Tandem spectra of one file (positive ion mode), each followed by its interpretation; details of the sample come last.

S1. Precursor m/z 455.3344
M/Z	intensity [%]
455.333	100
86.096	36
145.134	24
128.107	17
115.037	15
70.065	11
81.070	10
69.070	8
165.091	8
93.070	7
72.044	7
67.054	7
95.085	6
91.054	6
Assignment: Ranked ion formulas (unconfirmed): C22H43N6O4+, score 0.19. Small ions: 145.134 C7H17N2O+, 128.107 C7H14NO+, 95.085 C7H11+, 93.070 C7H9+, 91.054 C7H7+, 86.096 C5H12N+, 81.070 C6H9+, 72.044 C3H6NO+, 70.065 C4H8N+, 69.070 C5H9+, 67.054 C5H7+. tR 509 s.

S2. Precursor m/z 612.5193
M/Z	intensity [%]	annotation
577.482	100	C36H65O5+ loss of H2O + NH3
81.070	64	C6H9+
95.085	55	C7H11+
67.054	54	C5H7+
279.231	29	C18H31O2+
109.101	29	C8H13+
69.070	19	C5H9+
93.070	19	C7H9+
79.054	17	C6H7+
55.054	17	C4H7+
297.242	16	C18H33O3+
119.086	15	C9H11+
83.085	14	C6H11+
107.085	14	C8H11+
Assignment: Best ion formula, uncertain: C36H70NO6+. tR 536 s.

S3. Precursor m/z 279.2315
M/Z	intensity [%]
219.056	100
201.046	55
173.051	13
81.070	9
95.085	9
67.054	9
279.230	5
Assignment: The ion is C18H31O2+. Possibly formed in the source. tR 526 s.

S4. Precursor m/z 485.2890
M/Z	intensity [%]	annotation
133.101	100	C10H13+
91.054	35	C7H7+ benzyl/tropylium
313.273	10
105.070	8	C8H9+
149.096	5	C10H13O+
Assignment: [M+H]+ of C29H40O6, probably CCCc1ccc(C2OC(C(O)CO)C3OC(c4ccc(CCC)cc4)OC(CCC)C3O2)cc1. Estimated probability 0.86. tR 525 s.
Structure candidates for C29H40O6 [M+H]+, most likely first: 86% CCCc1ccc(C2OC(C(O)CO)C3OC(c4ccc(CCC)cc4)OC(CCC)C3O2)cc1; 14% other

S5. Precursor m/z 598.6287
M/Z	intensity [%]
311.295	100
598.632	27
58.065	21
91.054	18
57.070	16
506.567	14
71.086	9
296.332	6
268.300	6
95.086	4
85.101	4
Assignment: Ion C42H80N+, likely [M]+ of C42H80N; structure open. tR 521 s.

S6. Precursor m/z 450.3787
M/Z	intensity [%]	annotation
415.341	100	C24H47O5+ loss of H2O + NH3
341.304	67	C21H41O3+
57.034	42	C3H5O+
57.070	41	C4H9+
75.044	35	C3H7O2+
71.085	33	C5H11+
81.070	25	C6H9+
95.085	24	C7H11+
121.065	24	C8H9O+
85.101	19	C6H13+
131.070	19	C6H11O3+
267.268	17
97.101	16	C7H13+
83.086	15	C6H11+
Assignment: [M+NH4]+ of C24H48O6; a weak lead is 3-(2,3-Dihydroxypropoxy)-2-hydroxypropyl stearate, CCCCCCCCCCCCCCCCCC(=O)OCC(O)COCC(O)CO or something close to it. Estimated probability 0.53. tR 531 s.
Structure candidates for C24H48O6 [M+NH4]+, most likely first: 53% 3-(2,3-Dihydroxypropoxy)-2-hydroxypropyl stearate, CCCCCCCCCCCCCCCCCC(=O)OCC(O)COCC(O)CO; 9% CCCCCCCCCCCCCCCCCC(=O)OC(CO)COCC(O)CO; 5% CC(C)CCCCCCCCCCCCCCC(=O)OCC(O)COCC(O)CO; 3% [2-(2,3-dihydroxypropoxy)-3-hydroxypropyl] octadecanoate, CCCCCCCCCCCCCCCCCC(=O)OCC(CO)OCC(O)CO; 30% other

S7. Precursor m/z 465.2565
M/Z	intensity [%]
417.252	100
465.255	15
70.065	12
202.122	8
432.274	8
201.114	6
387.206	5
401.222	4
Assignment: Precursor loses CH4S to 417.252. Small ions: 70.065 C4H8N+. tR 529 s.

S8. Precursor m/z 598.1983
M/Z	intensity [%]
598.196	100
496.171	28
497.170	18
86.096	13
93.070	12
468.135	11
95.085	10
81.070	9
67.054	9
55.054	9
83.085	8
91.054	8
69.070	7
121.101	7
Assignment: Small ions: 121.101 C9H13+, 95.085 C7H11+, 93.070 C7H9+, 91.054 C7H7+, 86.096 C5H12N+, 83.085 C6H11+, 81.070 C6H9+, 69.070 C5H9+, 67.054 C5H7+, 55.054 C4H7+. tR 538 s.

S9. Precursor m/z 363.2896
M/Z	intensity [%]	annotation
363.289	100	C23H39O3+ precursor
179.143	47	C12H19O+
123.081	42	C8H11O+
109.065	12	C7H9O+
81.070	9	C6H9+
95.086	9	C7H11+
69.070	7	C5H9+
67.054	5	C5H7+
93.070	5	C7H9+
55.055	4	C4H7+
307.227	4	C19H31O3+ loss of C4H8
331.264	4	C22H35O2+ loss of CH4O
107.086	4	C8H11+
119.086	4	C9H11+
Assignment: [M+H]+ of C23H38O3; a weak lead is methyl 11-(3,4-dimethyl-5-pentylfuran-2-yl)undec-10-enoate, CCCCCc1oc(C=CCCCCCCCCC(=O)OC)c(C)c1C or something close to it. Estimated probability 0.57. tR 515 s.
Structure candidates for C23H38O3 [M+H]+, most likely first: 57% methyl 11-(3,4-dimethyl-5-pentylfuran-2-yl)undec-10-enoate, CCCCCc1oc(C=CCCCCCCCCC(=O)OC)c(C)c1C; 43% other

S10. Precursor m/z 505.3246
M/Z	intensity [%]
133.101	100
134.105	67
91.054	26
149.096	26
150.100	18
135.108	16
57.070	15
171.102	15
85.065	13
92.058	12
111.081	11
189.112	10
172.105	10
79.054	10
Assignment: Small ions: 149.096 C10H13O+, 133.101 C10H13+, 111.081 C7H11O+, 91.054 C7H7+, 85.065 C5H9O+, 79.054 C6H7+, 57.070 C4H9+. tR 517 s.

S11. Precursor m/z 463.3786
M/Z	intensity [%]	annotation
165.091	100	C10H13O2+
427.360	26
69.070	25	C5H9+
81.070	15	C6H9+
95.086	14	C7H11+
445.363	13
166.094	12
83.086	12	C6H11+
164.083	11	C10H12O2+•
55.055	9	C4H7+
149.096	8	C10H13O+
67.054	8	C5H7+
137.096	8	C9H13O+
163.111	7	C11H15O+
Assignment: [M+H]+ of C29H50O4; a weak lead is Cc1c(C)c2c(c(C)c1O)CCC(C)(CCCC(C)CCCC(C)(O)CCCC(C)(C)O)O2 or something close to it. Estimated probability 0.52. tR 514 s.
Structure candidates for C29H50O4 [M+H]+, most likely first: 32% Cc1c(C)c2c(c(C)c1O)CCC(C)(CCCC(C)CCCC(C)(O)CCCC(C)(C)O)O2; 6% Cc1c(C)c2c(c(C)c1O)CC(OO)C(C)(CCCC(C)CCCC(C)CCCC(C)C)O2; 3% CC1=C(C)C(=O)C(CCC(C)(O)CCCC(C)CCCC(C)CCCC(C)CO)=C(C)C1=O; 59% other

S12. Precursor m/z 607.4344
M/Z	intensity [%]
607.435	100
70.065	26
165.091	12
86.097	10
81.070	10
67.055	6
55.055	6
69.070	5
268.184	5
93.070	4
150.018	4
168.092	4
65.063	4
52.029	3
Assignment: Small ions: 93.070 C7H9+, 86.097 C5H12N+, 81.070 C6H9+, 70.065 C4H8N+, 69.070 C5H9+, 67.055 C5H7+, 55.055 C4H7+. tR 509 s.

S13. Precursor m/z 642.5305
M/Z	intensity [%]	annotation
81.070	100	C6H9+
95.086	76	C7H11+
279.232	65	C18H31O2+
67.054	56	C5H7+
109.101	40	C8H13+
261.222	35	C18H29O+
93.070	28	C7H9+
123.117	26	C9H15+
297.242	24	C18H33O3+
69.070	23	C5H9+
107.086	19	C8H11+
121.101	19	C9H13+
55.055	18	C4H7+
83.086	17	C6H11+
Assignment: Best ion formula, uncertain: C37H72NO7+. Estimated probability 0.52. tR 514 s.

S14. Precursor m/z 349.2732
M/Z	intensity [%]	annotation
349.272	100	C22H37O3+ precursor
179.143	67	C12H19O+
123.080	55	C8H11O+
109.064	18	C7H9O+
81.070	13	C6H9+
293.211	12	C18H29O3+ loss of C4H8
95.086	11	C7H11+
69.070	9	C5H9+
55.054	7	C4H7+
135.080	7	C9H11O+
107.085	7	C8H11+
67.054	7	C5H7+
109.101	5	C8H13+
85.065	5	C5H9O+
Assignment: [M+H]+ of C22H36O3; a weak lead is 12,15-Epoxy-13,14-dimethyleicosa-10,12,14-trienoic acid, CCCCCc1oc(C=CCCCCCCCCC(=O)O)c(C)c1C or something close to it. Estimated probability 0.55. tR 533 s.
Structure candidates for C22H36O3 [M+H]+, most likely first: 55% 12,15-Epoxy-13,14-dimethyleicosa-10,12,14-trienoic acid, CCCCCc1oc(C=CCCCCCCCCC(=O)O)c(C)c1C; 45% other

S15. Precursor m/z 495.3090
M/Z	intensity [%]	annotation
98.984	100	H4O4P+
155.011	85	C3H8O5P+
173.021	22	C3H10O6P+
81.070	18	C6H9+
58.065	16
95.086	15	C7H11+
229.047	14	C6H14O7P+
67.054	12	C5H7+
57.034	11	C3H5O+
341.306	9	C21H41O3+
109.101	9	C8H13+
69.070	8	C5H9+
57.070	7	C4H9+
55.055	6	C4H7+
Assignment: Ion C24H48O8P+, likely [M+H]+ of C24H47O8P; structure open. Estimated probability 0.97. tR 512 s.

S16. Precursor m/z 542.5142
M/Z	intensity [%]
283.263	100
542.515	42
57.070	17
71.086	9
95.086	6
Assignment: Ranked ion formulas (unconfirmed): C33H68NO4+, score 0.90. Assuming C33H68NO4+: fragments: 283.263 C18H35O2+, 95.086 C7H11+, 71.086 C5H11+, 57.070 C4H9+. tR 500 s.

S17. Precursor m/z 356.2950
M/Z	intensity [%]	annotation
72.044	100	C3H6NO+
356.294	59	C24H38NO+ precursor
67.054	42	C5H7+
81.070	39	C6H9+
91.054	39	C7H7+
93.070	34	C7H9+
79.054	33	C6H7+
105.070	29	C8H9+
95.086	29	C7H11+
72.081	26	C4H10N+
131.086	21	C10H11+
119.086	20	C9H11+
55.055	17	C4H7+
145.101	17	C11H13+
Assignment: A weak lead: FA 22:6 amide of dimethylamine, C24H37NO, [M+H]+. Estimated probability 0.58. tR 508 s.

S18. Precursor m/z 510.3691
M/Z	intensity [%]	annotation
142.027	100	C2H9NO4P+
313.274	36
369.350	30	C27H45+
81.070	27	C6H9+
104.107	24	C5H14NO+
57.070	24	C4H9+
95.086	23	C7H11+
70.065	21	C4H8N+
71.086	19	C5H11+
147.117	19	C11H15+
109.101	17	C8H13+
83.086	15	C6H11+
69.070	13	C5H9+
161.133	12	C12H17+
Assignment: Best ion formula, uncertain: C29H53NO4P+. Estimated probability 0.80. tR 516 s.

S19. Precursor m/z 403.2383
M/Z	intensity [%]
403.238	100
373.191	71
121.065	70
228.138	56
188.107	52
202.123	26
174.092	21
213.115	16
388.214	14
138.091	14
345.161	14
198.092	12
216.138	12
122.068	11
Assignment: Ranked ion formulas (unconfirmed): C26H31N2O2+, score 0.83. The first would be C26H30N2O2 as [M+H]+. Assuming C26H31N2O2+: assigned ions: 373.191 C24H25N2O2+, 345.161 C22H21N2O2+, 228.138 C15H18NO+, 216.138 C14H18NO+, 202.123 C13H16NO+, 198.092 C13H12NO+, 188.107 C12H14NO+, 174.092 C11H12NO+, 138.091 C8H12NO+, 121.065 C8H9O+. tR 519 s.

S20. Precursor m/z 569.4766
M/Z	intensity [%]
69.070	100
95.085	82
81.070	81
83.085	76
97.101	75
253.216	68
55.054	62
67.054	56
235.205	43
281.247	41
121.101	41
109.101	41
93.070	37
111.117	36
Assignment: Small ions: 121.101 C9H13+, 111.117 C8H15+, 109.101 C8H13+, 97.101 C7H13+, 95.085 C7H11+, 93.070 C7H9+, 83.085 C6H11+, 81.070 C6H9+, 69.070 C5H9+, 67.054 C5H7+, 55.054 C4H7+. tR 532 s.

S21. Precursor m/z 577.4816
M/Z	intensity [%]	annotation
81.070	100	C6H9+
67.054	88	C5H7+
95.085	74	C7H11+
577.482	54	C36H65O5+ precursor
109.101	36	C8H13+
93.070	34	C7H9+
69.070	26	C5H9+
79.054	25	C6H7+
121.101	22	C9H13+
91.054	21	C7H7+
279.232	21	C18H31O2+
107.085	19	C8H11+
55.054	18	C4H7+
83.085	16	C6H11+
Assignment: Best ion formula, uncertain: C36H65O5+. This scan alone may not settle the call. Estimated probability 0.89. tR 535 s.

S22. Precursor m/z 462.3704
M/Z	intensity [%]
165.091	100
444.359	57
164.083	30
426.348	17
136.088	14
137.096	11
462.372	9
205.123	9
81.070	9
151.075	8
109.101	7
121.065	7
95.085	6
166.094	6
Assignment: Ranked ion formulas (unconfirmed): C27H48N3O3+, score 0.69; C25H53NO4P+, score 0.29. The first would be C27H47N3O3 as [M+H]+. Assuming C27H48N3O3+: fragment formulas: 444.359 C27H46N3O2+, 426.348 C27H44N3O+, 205.123 C13H17O2+, 165.091 C10H13O2+, 151.075 C9H11O2+, 137.096 C9H13O+, 121.065 C8H9O+, 109.101 C8H13+, 95.085 C7H11+, 81.070 C6H9+. Precursor loses H2O to 444.359, 2 H2O to 426.348. tR 506 s.

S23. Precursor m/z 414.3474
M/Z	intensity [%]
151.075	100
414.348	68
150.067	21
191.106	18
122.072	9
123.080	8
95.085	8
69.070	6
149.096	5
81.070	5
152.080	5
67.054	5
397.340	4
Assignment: Small ions: 95.085 C7H11+, 81.070 C6H9+, 69.070 C5H9+. tR 532 s.

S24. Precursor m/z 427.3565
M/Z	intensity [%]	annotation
165.091	100	C10H13O2+
69.070	33	C5H9+
427.355	13	C29H47O2+ precursor
83.085	13	C6H11+
55.054	11	C4H7+
81.070	10	C6H9+
149.096	9	C10H13O+
205.122	8	C13H17O2+
137.096	8	C9H13O+
57.070	7	C4H9+
109.101	7	C8H13+
191.106	7	C12H15O2+
95.085	7	C7H11+
97.101	6	C7H13+
Assignment: Ion C29H47O2+, likely [M+H]+ of C29H46O2; structure open. Likely class: Prenol lipids. Estimated probability 0.84. tR 527 s.
Structure candidates for C29H46O2 [M+H]+, most likely first: 49% CC(C)=CCCC(C)=CCCC(C)CCCC1(C)CCc2c(C)c(O)c(C)c(C)c2O1; 51% other

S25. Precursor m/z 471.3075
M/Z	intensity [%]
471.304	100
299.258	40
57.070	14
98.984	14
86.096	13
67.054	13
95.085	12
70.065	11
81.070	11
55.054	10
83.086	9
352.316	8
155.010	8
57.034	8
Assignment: Small ions: 95.085 C7H11+, 86.096 C5H12N+, 83.086 C6H11+, 81.070 C6H9+, 70.065 C4H8N+, 67.054 C5H7+, 57.070 C4H9+, 57.034 C3H5O+, 55.054 C4H7+. tR 528 s.

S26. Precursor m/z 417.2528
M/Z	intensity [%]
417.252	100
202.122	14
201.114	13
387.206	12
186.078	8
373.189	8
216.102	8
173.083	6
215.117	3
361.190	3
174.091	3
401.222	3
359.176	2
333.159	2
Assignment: Ranked ion formulas (unconfirmed): C27H33N2O2+, score 0.11. Precursor loses C4H8 to 361.190. tR 537 s.

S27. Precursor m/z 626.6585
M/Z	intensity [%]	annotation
626.658	100	C44H84N+ precursor
58.065	65	C3H8N+
91.054	56	C7H7+
534.596	42	C37H76N+ loss of C7H8
296.330	35	C20H42N+
81.070	5	C6H9+
57.070	4	C4H9+
86.096	4	C5H12N+
282.315	4	C19H40N+
67.054	3	C5H7+
120.080	3	C8H10N+
55.054	3	C4H7+
72.081	3	C4H10N+
69.070	3	C5H9+
Assignment: [M]+ of C44H84N; a weak lead is benzyl-methyl-dioctadecylazanium, CCCCCCCCCCCCCCCCCC[N+](C)(CCCCCCCCCCCCCCCCCC)Cc1ccccc1 or something close to it. Estimated probability 0.66. tR 528 s.
Structure candidates for C44H84N [M]+, most likely first: 66% benzyl-methyl-dioctadecylazanium, CCCCCCCCCCCCCCCCCC[N+](C)(CCCCCCCCCCCCCCCCCC)Cc1ccccc1; 34% other

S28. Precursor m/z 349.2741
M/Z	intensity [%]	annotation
349.273	100	C22H37O3+ precursor
179.143	51	C12H19O+
123.080	47	C8H11O+
109.065	16	C7H9O+
293.211	8	C18H29O3+ loss of C4H8
69.070	8	C5H9+
81.070	7	C6H9+
95.086	6	C7H11+
67.054	5	C5H7+
55.054	4	C4H7+
107.086	4	C8H11+
93.070	4	C7H9+
135.081	4	C9H11O+
79.054	4	C6H7+
Assignment: [M+H]+ of C22H36O3; a weak lead is 12,15-Epoxy-13,14-dimethyleicosa-10,12,14-trienoic acid, CCCCCc1oc(C=CCCCCCCCCC(=O)O)c(C)c1C or something close to it. Likely class: Fatty Acyls. Estimated probability 0.55. tR 509 s.
Structure candidates for C22H36O3 [M+H]+, most likely first: 55% 12,15-Epoxy-13,14-dimethyleicosa-10,12,14-trienoic acid, CCCCCc1oc(C=CCCCCCCCCC(=O)O)c(C)c1C; 45% other

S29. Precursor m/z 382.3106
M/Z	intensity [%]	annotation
72.081	100	C4H10N+
98.060	45	C5H8NO+
382.310	41	C26H40NO+ precursor
105.070	26	C8H9+
70.065	25	C4H8N+
91.054	21	C7H7+
55.055	20	C4H7+
67.054	20	C5H7+
79.054	16	C6H7+
81.070	15	C6H9+
93.070	13	C7H9+
131.086	12	C10H11+
95.085	11	C7H11+
119.086	8	C9H11+
Assignment: A weak lead: FA 22:6 amide of pyrrolidine, C26H39NO, [M+H]+. Estimated probability 0.83. tR 518 s.

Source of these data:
Organism: Mus musculus
Mass spectrometer: Q Exactive
Study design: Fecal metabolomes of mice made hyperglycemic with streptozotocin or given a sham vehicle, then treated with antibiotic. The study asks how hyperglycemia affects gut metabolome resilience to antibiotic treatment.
Run details: method: Q Exactive; strain: C57BL/6J; material: feces
Project: Hyperglycemic Gut Antibiotic Resilience
Tags: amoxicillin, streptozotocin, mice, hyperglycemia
